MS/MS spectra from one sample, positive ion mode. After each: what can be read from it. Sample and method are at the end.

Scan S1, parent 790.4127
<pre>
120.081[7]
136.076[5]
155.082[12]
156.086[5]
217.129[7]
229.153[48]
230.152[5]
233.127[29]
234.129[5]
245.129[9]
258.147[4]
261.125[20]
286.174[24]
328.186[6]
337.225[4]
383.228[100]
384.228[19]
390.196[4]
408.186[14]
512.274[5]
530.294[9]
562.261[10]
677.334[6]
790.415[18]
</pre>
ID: Tentatively CCC(C)C(NC(=O)C1CCCN1C(=O)CNC(=O)C1CCCN1C(=O)C(Cc1ccccc1)NC(=O)C1CCCN1C(=O)C(N)Cc1ccc(O)cc1)C(=O)O or a related isomer (C41H55N7O9, [M+H]+). tR 3.0 min.
Peaks: 790.415 C41H56N7O9+ precursor; 245.129 C14H17N2O2+; 229.153 C11H21N2O3+; 217.129 C8H17N4O3+; 155.082 C7H11N2O2+; 136.076 C8H10NO+; 120.081 C8H10N+
Possible structures for C41H55N7O9 [M+H]+ (probability): CCC(C)C(NC(=O)C1CCCN1C(=O)CNC(=O)C1CCCN1C(=O)C(Cc1ccccc1)NC(=O)C1CCCN1C(=O)C(N)Cc1ccc(O)cc1)C(=O)O (67%); other (33%)

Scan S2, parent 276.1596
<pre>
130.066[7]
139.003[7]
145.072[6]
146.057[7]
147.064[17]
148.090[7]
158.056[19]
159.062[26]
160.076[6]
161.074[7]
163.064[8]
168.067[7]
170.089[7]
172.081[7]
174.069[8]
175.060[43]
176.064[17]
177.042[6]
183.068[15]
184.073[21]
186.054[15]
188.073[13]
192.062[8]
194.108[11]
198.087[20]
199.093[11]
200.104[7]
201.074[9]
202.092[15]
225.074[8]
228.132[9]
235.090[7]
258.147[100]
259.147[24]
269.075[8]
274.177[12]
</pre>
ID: Ion formula probably C16H22NO3+. Some main peaks are unassigned, so the spectrum may be mixed. tR 3.4 min.

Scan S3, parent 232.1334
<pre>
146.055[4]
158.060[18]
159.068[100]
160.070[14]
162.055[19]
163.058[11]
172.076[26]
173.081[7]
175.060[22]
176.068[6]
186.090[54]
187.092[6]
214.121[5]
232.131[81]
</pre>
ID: Tentatively 1-hydroxy-2-pentylquinolin-4-one, CCCCCc1cc(=O)c2ccccc2n1O (C14H17NO2, [M+H]+). Likely class: Quinolines and derivatives. tR 3.5 min.
Peaks: 232.131 C14H18NO2+ precursor; 214.121 C14H16NO+ (loss of H2O); 186.090 C12H12NO+ (loss of C2H6O); 172.076 C11H10NO+ (loss of C3H8O); 162.055 C9H8NO2+ (loss of C5H10); 158.060 C10H8NO+ (loss of C4H10O)
Possible structures for C14H17NO2 [M+H]+ (probability): 1-hydroxy-2-pentylquinolin-4-one, CCCCCc1cc(=O)c2ccccc2n1O (57%); other (43%)

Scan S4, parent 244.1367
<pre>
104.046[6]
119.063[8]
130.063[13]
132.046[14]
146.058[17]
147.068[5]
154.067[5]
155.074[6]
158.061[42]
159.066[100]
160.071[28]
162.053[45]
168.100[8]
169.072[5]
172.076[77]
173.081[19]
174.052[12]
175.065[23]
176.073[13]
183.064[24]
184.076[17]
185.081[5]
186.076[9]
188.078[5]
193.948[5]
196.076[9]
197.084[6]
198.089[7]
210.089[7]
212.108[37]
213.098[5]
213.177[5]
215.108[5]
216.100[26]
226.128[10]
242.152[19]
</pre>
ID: Reads as calcium adduct ion (CaC14H22N+). tR 3.5 min.

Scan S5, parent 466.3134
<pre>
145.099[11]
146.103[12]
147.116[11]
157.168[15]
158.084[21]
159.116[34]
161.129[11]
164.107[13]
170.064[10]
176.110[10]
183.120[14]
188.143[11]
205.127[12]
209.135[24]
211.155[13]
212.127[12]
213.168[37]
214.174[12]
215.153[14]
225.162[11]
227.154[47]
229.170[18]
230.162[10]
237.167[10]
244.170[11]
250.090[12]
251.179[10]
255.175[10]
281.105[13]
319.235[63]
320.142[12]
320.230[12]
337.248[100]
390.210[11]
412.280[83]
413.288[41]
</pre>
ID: Ion formula probably C26H44NO6+. Likely class: Steroids and steroid derivatives. tR 3.6 min.
Peaks: 413.288 C23H41O6+ (loss of C3H3N); 255.175 C18H23O+; 251.179 C19H23+; 244.170 C16H22NO+; 237.167 C11H25O5+; 225.162 C17H21+; 212.127 C11H18NO3+; 188.143 C13H18N+; 170.064 C4H12NO6+; 164.107 C10H14NO+; 159.116 C12H15+; 147.116 C11H15+

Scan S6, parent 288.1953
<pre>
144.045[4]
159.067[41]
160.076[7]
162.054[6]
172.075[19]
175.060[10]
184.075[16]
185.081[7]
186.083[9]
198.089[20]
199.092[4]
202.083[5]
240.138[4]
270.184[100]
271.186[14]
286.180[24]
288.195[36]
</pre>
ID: Ion formula probably C18H26NO2+. This scan alone may not settle the call. tR 3.8 min.
Peaks: 288.195 C18H26NO2+ precursor; 270.184 C18H24NO+ (loss of H2O); 240.138 C16H18NO+ (loss of C2H8O); 172.075 C11H10NO+ (loss of C7H16O); 162.054 C9H8NO2+ (loss of C9H18); 160.076 C10H10NO+ (loss of C8H16O); 144.045 C9H6NO+ (loss of C9H20O)

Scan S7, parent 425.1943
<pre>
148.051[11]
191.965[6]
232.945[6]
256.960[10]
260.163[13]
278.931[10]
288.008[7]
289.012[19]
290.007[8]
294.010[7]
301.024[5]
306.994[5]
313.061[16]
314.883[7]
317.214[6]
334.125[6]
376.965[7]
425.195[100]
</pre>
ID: Ion formula probably C20H34NaO6S+. This scan alone may not settle the call. tR 4.2 min.

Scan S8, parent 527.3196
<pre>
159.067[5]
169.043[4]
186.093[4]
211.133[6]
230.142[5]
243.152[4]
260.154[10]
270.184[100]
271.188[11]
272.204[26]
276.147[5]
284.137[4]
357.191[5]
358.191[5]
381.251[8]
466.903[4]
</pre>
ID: Tentatively Rha-C10-C10, CCCCCCCC(CC(=O)O)OC(=O)CC(CCCCCCC)OC1OC(C)C(O)C(O)C1O or a related isomer (C26H48O9, [M+Na]+). This scan alone may not settle the call. tR 4.3 min.
Peaks: 381.251 C18H37O8+ (loss of C8H11NaO)
Possible structures for C26H48O9 [M+Na]+ (probability): Rha-C10-C10, CCCCCCCC(CC(=O)O)OC(=O)CC(CCCCCCC)OC1OC(C)C(O)C(O)C1O (33%); other (67%)

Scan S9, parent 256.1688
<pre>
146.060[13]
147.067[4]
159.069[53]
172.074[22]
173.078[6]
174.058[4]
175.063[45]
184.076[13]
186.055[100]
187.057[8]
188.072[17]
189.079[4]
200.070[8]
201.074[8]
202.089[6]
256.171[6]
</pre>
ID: Ion formula probably C17H22NO+. This scan alone may not settle the call. Some main peaks are unassigned, so the spectrum may be mixed. tR 4.3 min.

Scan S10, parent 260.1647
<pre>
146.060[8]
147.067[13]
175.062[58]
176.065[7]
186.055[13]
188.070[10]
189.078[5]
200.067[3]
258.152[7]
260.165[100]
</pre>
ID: C16H22NO2+; most likely C16H21NO2 as [M+H]+. No structure assigned. tR 4.4 min.
Peaks: 260.165 C16H22NO2+ precursor; 188.070 C11H10NO2+ (loss of C5H12); 146.060 C9H8NO+ (loss of C7H14O)
Possible structures for C16H21NO2 [M+H]+ (probability): 2-heptyl-3-hydroxy-4(1H)-Quinolone, CCCCCCCc1nc2ccccc2c(O)c1O (39%); other (61%)

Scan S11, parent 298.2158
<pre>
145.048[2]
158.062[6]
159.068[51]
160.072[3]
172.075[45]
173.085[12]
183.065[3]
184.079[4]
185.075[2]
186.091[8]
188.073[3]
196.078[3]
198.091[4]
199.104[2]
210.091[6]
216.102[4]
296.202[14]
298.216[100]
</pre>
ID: Tentatively CCCCCCCCC=CCc1cc(=O)c2ccccc2[nH]1 or a related isomer (C20H27NO, [M+H]+). Likely class: Quinolines and derivatives. tR 4.5 min.
Peaks: 298.216 C20H28NO+ precursor; 198.091 C13H12NO+ (loss of C7H16); 186.091 C12H12NO+ (loss of C8H16); 172.075 C11H10NO+ (loss of C9H18); 158.062 C10H8NO+ (loss of C10H20)
Possible structures for C20H27NO [M+H]+ (probability): CCCCCCCCC=CCc1cc(=O)c2ccccc2[nH]1 (50%); 2-[(E)-dec-1-enyl]-1-methylquinolin-4-one, CCCCCCCCC=Cc1cc(=O)c2ccccc2n1C (6%); 2-octyl-1-prop-1-enylquinolin-4-one, CC=Cn1c(CCCCCCCC)cc(=O)c2ccccc21 (4%); other (40%)

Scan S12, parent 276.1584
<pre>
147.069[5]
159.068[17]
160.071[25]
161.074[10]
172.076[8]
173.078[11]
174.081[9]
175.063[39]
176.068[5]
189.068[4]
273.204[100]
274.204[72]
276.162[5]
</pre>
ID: Ion formula probably C16H22NO3+. Some main peaks are unassigned, so the spectrum may be mixed. tR 4.6 min.

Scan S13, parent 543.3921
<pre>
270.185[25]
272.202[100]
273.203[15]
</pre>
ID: Ion formula probably C36H51N2O2+. tR 4.6 min.
Peaks: 272.202 C18H26NO+; 270.185 C18H24NO+

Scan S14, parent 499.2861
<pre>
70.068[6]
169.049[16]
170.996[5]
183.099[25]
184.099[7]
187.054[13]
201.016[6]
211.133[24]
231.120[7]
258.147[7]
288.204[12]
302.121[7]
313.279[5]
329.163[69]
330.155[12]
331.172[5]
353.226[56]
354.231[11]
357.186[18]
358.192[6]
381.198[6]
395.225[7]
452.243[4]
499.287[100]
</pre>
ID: Tentatively CCCCCCCC(CC(=O)O)OC(=O)CC(CCCCC)OC1OC(C)C(O)C(O)C1O or a related isomer (C24H44O9, [M+Na]+). Likely class: Fatty Acyls. tR 4.8 min.
Peaks: 499.287 C24H44NaO9+ precursor; 395.225 C18H35O9+ (loss of C6H9Na); 357.186 C16H30NaO7+ (loss of C8H14O2); 353.226 C18H34NaO5+ (loss of C6H10O4); 329.163 C16H25O7+ (loss of C8H19NaO2); 211.133 C12H19O3+; 183.099 C8H16NaO3+
Possible structures for C24H44O9 [M+Na]+ (probability): CCCCCCCC(CC(=O)O)OC(=O)CC(CCCCC)OC1OC(C)C(O)C(O)C1O (14%); CCCCCCCC(CC(=O)OC(CCCCC)CC(=O)O)OC1OC(C)C(O)C(O)C1O (in silico) (5%); other (81%)

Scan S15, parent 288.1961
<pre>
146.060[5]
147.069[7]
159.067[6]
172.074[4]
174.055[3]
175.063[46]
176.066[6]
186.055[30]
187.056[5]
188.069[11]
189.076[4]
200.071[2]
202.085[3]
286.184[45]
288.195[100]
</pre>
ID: Composition C18H26NO2+; not identified further. tR 4.9 min.

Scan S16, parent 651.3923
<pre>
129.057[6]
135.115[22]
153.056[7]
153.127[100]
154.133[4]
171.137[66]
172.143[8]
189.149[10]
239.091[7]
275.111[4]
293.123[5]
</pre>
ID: Tentatively Rha-Rha-C10-C10, CCCCCCCC(CC(=O)O)OC(=O)CC(CCCCCCC)OC1OC(C)C(O)C(O)C1OC1OC(C)C(O)C(O)C1O or a related isomer (C32H58O13, [M+H]+). Likely class: Fatty Acyls. tR 4.9 min.
Peaks: 293.123 C12H21O8+; 275.111 C12H19O7+; 239.091 C12H15O5+; 189.149 C10H21O3+; 171.137 C10H19O2+; 153.127 C10H17O+; 153.056 C8H9O3+
Possible structures for C32H58O13 [M+H]+ (probability): Rha-Rha-C10-C10, CCCCCCCC(CC(=O)O)OC(=O)CC(CCCCCCC)OC1OC(C)C(O)C(O)C1OC1OC(C)C(O)C(O)C1O (62%); CCCCCCCC(CC(=O)O)OC(=O)CC(CCCCCCC)OC1OC(C)C(O)C(OC2OC(C)C(O)C(O)C2O)C1O (12%); other (26%)

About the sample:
Species: Pseudomonas aeruginosa
Instrument: microTOF LC
Preparation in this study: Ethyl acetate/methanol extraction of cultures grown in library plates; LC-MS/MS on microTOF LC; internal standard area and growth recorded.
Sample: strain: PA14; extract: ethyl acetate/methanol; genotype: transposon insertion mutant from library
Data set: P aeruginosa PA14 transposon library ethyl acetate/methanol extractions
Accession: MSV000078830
